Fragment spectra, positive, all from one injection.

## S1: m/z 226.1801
81.070[64] [C6H9+ (C7H15NO2 lost)];83.086[9] [C6H11+ (C7H13NO2 lost)];84.960[12];100.112[98] [C6H14N+ (C7H10O2 lost)];109.065[12] [C7H9O+ (C6H15NO lost)];112.112[11] [C7H14N+ (C6H10O2 lost)];127.075[15] [C7H11O2+ (C6H13N lost)];143.997[7];144.102[5] [C7H14NO2+ (C6H10 lost)];145.086[8];145.101[5] [C11H13+ (C2H11NO2 lost)];162.008[22];163.112[6] [C11H15O+ (C2H9NO lost)];226.180[100] [C13H24NO2+ precursor]
Call: Likely formula C13H23NO2 ([M+H]+, ion C13H24NO2+). Confidence 0.86. RT 191 s.

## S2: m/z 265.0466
102.037[14] [C4H8NS+ (C8H5NOS lost)];148.022[4] [C8H6NS+ (C4H7NOS lost)];149.029[11] [C8H7NS+•];162.037[4] [C9H8NS+ (C3H5NOS lost)];175.045[4];189.048[4];194.009[23] [C9H8NS2+ (C3H5NO lost)];203.064[4];204.072[89] [C11H12N2S+•];219.989[18] [C10H6NOS2+ (C2H7N lost)];222.028[3];237.052[100] [C11H13N2S2+ (CO lost)];265.047[8] [C12H13N2OS2+ precursor]
Call: Best ion formula, uncertain: C12H13N2OS2+. Confidence 0.59. RT 193 s.
Ranked candidates for C12H12N2OS2 [M+H]+: CN(C)C=C(SC=O)c1nc2ccccc2s1 (in silico): 0.13; none of these: 0.87

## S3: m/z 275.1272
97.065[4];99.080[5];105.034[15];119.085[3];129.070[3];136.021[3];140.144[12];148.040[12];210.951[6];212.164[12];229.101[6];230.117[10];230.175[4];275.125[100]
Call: Best ion formula, uncertain: C14H20NaO4+. This ion alone may not settle the call. RT 196 s.

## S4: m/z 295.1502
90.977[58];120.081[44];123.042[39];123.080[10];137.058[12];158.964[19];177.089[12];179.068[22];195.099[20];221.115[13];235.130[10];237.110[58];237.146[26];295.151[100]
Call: Mass differences fit C2H4O2 to 235.130. RT 196 s.

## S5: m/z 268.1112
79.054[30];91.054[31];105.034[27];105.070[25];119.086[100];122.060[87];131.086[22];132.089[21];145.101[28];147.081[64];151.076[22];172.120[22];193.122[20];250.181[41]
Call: Fragments with one fitting formula: 145.101 C11H13+, 131.086 C10H11+, 119.086 C9H11+, 105.070 C8H9+, 91.054 C7H7+, 79.054 C6H7+. Tentative formulas, best first: C12H18N3O2S+ (score 0.35, explains 90%). RT 197 s.

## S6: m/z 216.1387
83.086[3] [C6H11+ (C8H7NO lost)];106.065[3] [C7H8N+ (C7H10O lost)];114.091[3] [C6H12NO+ (C8H6 lost)];121.101[2];123.081[2];124.084[2];128.107[3] [C7H14NO+ (C7H4 lost)];134.060[61] [C8H8NO+ (C6H10 lost)];135.117[3] [C10H15+ (C4H3NO lost)];157.026[3];170.154[1];181.122[3];198.185[20];216.139[100] [C14H18NO+ precursor]
Call: Likely formula C14H17NO ([M+H]+, ion C14H18NO+). Confidence 0.74. RT 198 s.
Ranked candidates for C14H17NO [M+H]+: 3-cyclohexyl-1H-indol-5-ol, Oc1ccc2[nH]cc(C3CCCCC3)c2c1: 0.08; 6-cyclohexyl-1,3-dihydroindol-2-one, O=C1Cc2ccc(C3CCCCC3)cc2N1: 0.04; none of these: 0.88

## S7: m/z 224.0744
91.054[19] [C7H7+ (C4H7NO2S lost)];97.052[2];100.112[5];113.964[7] [C3NO2S+ (C8H14 lost)];119.049[78] [C8H7O+ (C3H7NOS lost)];120.044[6] [C7H6NO+ (C4H8OS lost)];137.060[22] [C8H9O2+ (C3H5NS lost)];141.959[6];142.134[4];155.975[2];159.970[5];164.107[7] [C10H14NO+ (COS lost)];178.032[4] [C9H8NOS+ (C2H6O lost)];224.074[100] [C11H14NO2S+ precursor]
Call: Best ion formula, uncertain: C11H14NO2S+. Confidence 0.74. RT 199 s.

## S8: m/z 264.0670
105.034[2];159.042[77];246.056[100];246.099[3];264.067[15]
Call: Mass differences fit H2O to 246.056. Tentative formulas, best first: C11H15NNaO3S+ (score 0.17, explains 94%); C8H19KNO4S+ (score 0.08, explains 94%). RT 199 s.

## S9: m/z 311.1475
79.054[10] [C6H7+];97.065[12] [C6H9O+];105.070[11] [C8H9+];107.086[11] [C8H11+];121.063[12] [C6H10NaO+ (C8H14O5 lost)];123.042[100] [C5H8NaO2+ (C9H16O4 lost)];123.080[13] [C8H11O+ (C6H13NaO5 lost)];137.058[37] [C6H10NaO2+ (C8H14O4 lost)];179.068[12] [C8H12NaO3+ (C6H12O3 lost)];181.084[65] [C8H14NaO3+ (C6H10O3 lost)];193.084[10] [C9H14NaO3+ (C5H10O3 lost)];237.110[57] [C11H18NaO4+ (C3H6O2 lost)];294.207[36];311.147[88] [C14H24NaO6+ precursor]
Call: Likely formula C14H24O6 ([M+Na]+, ion C14H24NaO6+). Confidence 0.82. RT 199 s.

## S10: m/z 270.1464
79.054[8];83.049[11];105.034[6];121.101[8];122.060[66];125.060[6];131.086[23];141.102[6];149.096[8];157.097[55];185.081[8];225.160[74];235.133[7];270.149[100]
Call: Fragments with one fitting formula: 131.086 C10H11+, 125.060 C7H9O2+, 121.101 C9H13+, 83.049 C5H7O+, 79.054 C6H7+. RT 199 s.

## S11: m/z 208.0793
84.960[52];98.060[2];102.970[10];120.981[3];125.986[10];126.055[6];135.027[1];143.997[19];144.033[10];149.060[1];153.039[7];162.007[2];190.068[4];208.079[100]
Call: Best ion formula, uncertain: C11H14NOS+. This ion alone may not settle the call. RT 200 s.

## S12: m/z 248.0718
97.065[10] [C6H9O+ (C5H6NNaOS lost)];99.044[12] [C5H7O2+ (C6H8NNaS lost)];101.060[9] [C5H9O2+ (C6H6NNaS lost)];107.049[11] [C7H7O+ (C4H8NNaOS lost)];111.081[5] [C7H11O+ (C4H4NNaOS lost)];113.060[9] [C6H9O2+ (C5H6NNaS lost)];123.081[9] [C8H11O+ (C3H4NNaOS lost)];123.117[5] [C9H15+ (C2NNaO2S lost)];143.074[5] [C10H9N+•];156.081[11];157.089[47] [C11H11N+•];167.086[12];213.093[5];248.072[100] [C11H15NNaO2S+ precursor]
Call: Best ion formula, uncertain: C11H15NNaO2S+. This ion alone may not settle the call. Confidence 0.71. RT 201 s.

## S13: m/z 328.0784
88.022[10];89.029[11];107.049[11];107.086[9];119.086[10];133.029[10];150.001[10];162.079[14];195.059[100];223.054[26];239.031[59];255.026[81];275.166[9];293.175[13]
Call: Fragments with one fitting formula: 119.086 C9H11+, 107.086 C8H11+. Tentative formulas, best first: C13H18N3O3S2+ (score 0.41, explains 92%). RT 202 s.

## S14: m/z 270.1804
79.054[4];105.034[5] [C7H5O+ (C6H19N3O2 lost)];105.070[11] [C8H9+ (C5H15N3O3 lost)];121.102[3];122.060[26] [C7H8NO+ (C6H16N2O2 lost)];131.086[8] [C10H11+ (C3H13N3O3 lost)];141.102[9] [C7H13N2O+ (C6H11NO2 lost)];149.096[5] [C10H13O+ (C3H11N3O2 lost)];155.070[7] [C8H11O3+ (C5H13N3 lost)];157.097[90] [C7H13N2O2+ (C6H11NO lost)];187.107[3];225.160[100] [C12H21N2O2+ (CH3NO lost)];235.133[10];253.146[4]
Call: Likely formula C13H23N3O3 ([M+H]+, ion C13H24N3O3+). Confidence 0.83. RT 202 s.

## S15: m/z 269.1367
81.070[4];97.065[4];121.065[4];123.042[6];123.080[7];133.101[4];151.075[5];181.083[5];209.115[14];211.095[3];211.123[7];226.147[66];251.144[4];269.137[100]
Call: Best ion formula, uncertain: C12H22NaO5+. This ion alone may not settle the call. RT 206 s.

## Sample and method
Source: Marinobacter
Acquired on: Q Exactive
Preparation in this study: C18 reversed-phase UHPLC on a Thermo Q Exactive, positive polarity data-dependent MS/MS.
Title: Bacterial inhibitory zone exp 20190118
Repository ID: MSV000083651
